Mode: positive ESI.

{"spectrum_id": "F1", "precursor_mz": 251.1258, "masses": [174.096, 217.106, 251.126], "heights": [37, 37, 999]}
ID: Best ion formula, uncertain: C12H20NaO4+. This ion alone may not settle the call. Observed at 2.2 min.

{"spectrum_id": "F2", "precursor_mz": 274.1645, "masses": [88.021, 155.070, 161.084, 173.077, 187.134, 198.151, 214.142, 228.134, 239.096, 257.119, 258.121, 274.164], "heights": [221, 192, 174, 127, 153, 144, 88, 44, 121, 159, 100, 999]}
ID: Best ion formula, uncertain: C13H24NO5+. A better scan would help confirm this. Observed at 2.4 min.

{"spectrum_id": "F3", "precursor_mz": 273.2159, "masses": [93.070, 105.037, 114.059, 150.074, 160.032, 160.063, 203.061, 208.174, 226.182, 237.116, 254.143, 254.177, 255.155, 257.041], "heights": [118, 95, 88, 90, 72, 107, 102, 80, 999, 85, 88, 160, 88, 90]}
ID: Ranked ion formulas (unconfirmed): C14H29N2O3+, score 0.12. Observed at 2.5 min.

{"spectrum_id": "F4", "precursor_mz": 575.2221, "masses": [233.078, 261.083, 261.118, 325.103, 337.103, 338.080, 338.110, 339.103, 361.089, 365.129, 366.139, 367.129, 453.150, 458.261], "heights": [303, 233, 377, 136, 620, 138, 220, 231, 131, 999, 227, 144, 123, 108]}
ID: Best ion formula, uncertain: C31H36NaO9+. A better scan would help confirm this. Some main peaks are unassigned, so the spectrum may be mixed. Observed at 2.4 min.

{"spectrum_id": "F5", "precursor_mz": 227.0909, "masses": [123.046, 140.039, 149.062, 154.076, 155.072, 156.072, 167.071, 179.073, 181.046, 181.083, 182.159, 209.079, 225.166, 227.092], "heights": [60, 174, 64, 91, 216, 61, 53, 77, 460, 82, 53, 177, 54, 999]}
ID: Ion formula C11H15O5+; adduct and structure open. A better scan would help confirm this. Observed at 2.4 min.

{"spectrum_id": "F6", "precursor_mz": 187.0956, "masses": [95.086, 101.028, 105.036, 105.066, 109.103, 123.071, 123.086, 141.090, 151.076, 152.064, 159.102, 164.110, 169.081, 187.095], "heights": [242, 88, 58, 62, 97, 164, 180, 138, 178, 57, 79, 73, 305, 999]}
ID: Likely formula C9H14O4 ([M+H]+, ion C9H15O4+). Observed at 2.4 min.

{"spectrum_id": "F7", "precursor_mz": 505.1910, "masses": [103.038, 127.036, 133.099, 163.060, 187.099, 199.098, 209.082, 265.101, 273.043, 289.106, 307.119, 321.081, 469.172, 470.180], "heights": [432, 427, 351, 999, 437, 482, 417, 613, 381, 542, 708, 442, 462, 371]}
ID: Best ion formula, uncertain: C22H33O13+. Observed at 2.4 min.
Assigned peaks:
  469.172 C22H29O11+ loss of 2 H2O
  321.081 C12H17O10+
  307.119 C16H19O6+
  273.043 C7H13O11+
  265.101 C21H13+
  209.082 C11H13O4+
  199.098 C10H15O4+
  187.099 C9H15O4+
  163.060 C6H11O5+
  103.038 C4H7O3+

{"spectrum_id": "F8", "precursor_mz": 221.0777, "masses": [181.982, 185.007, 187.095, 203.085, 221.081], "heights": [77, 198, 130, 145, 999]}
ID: Ion formula C10H14NaO4+; adduct and structure open. This ion alone may not settle the call. Observed at 2.3 min.

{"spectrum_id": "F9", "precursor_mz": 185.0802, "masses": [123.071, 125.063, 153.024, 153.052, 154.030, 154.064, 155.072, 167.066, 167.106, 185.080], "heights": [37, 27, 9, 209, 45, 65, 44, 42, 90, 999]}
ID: Ion formula C9H13O4+; adduct and structure open. A better scan would help confirm this. Observed at 2.2 min.

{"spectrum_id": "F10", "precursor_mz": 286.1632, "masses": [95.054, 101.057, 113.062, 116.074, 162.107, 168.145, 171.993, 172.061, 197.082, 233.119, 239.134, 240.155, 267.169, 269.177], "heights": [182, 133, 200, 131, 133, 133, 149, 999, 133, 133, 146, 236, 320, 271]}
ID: Ion formula C14H24NO5+; adduct and structure open. A better scan would help confirm this. Observed at 2.5 min.

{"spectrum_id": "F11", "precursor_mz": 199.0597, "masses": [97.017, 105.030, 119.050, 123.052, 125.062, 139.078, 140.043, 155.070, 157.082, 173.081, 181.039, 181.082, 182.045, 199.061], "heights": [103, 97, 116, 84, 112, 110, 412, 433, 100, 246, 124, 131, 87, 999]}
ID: Likely formula C9H10O5 ([M+H]+, ion C9H11O5+). Observed at 2.4 min.

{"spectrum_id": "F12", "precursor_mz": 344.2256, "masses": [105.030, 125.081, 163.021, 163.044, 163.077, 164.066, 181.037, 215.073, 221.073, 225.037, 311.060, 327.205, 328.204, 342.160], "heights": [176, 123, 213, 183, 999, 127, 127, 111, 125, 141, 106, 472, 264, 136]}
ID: Ion formula C14H34NO8+; adduct and structure open. A better scan would help confirm this. Some main peaks are unassigned, so the spectrum may be mixed. Observed at 2.3 min.

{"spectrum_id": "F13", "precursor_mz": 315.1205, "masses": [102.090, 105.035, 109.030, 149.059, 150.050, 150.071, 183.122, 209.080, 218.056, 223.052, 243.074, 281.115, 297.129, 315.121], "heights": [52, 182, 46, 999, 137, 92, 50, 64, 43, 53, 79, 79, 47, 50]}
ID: [M+H]+ of C18H18O5, probably Diethylene glycol dibenzoate, O=C(OCCOCCOC(=O)c1ccccc1)c1ccccc1. Observed at 2.3 min.
Assigned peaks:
  315.121 C18H19O5+ (precursor)
  209.080 C11H13O4+ (piece *OCCOCCOC(=O)c1ccccc1)
  149.059 C9H9O2+ (piece *CCOC(=O)c1ccccc1)
  109.030 C6H5O2+
  105.035 C7H5O+ benzoyl
Chance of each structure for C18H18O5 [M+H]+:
  Diethylene glycol dibenzoate, O=C(OCCOCCOC(=O)c1ccccc1)c1ccccc1 0.79
  not listed 0.21

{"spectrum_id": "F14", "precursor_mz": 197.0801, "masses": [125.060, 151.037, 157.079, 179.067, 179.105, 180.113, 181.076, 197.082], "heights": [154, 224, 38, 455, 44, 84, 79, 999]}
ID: Ion formula C10H13O4+; adduct and structure open. A better scan would help confirm this. Observed at 2.3 min.

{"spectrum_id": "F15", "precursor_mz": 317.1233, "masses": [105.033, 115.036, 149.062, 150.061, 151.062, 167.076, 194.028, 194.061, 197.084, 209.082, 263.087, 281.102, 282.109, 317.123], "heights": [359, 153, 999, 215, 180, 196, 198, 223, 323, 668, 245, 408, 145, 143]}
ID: Ion formula C14H21O8+; adduct and structure open. A better scan would help confirm this. Some main peaks are unassigned, so the spectrum may be mixed. Observed at 2.3 min.

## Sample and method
Sample origin: Homo sapiens
Instrument: maXis
Treatment: decomposition of donor body outdoors
Method: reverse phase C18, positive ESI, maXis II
Extract: 80% methanol
Clinical group: deceased
Material: skin swab
Project: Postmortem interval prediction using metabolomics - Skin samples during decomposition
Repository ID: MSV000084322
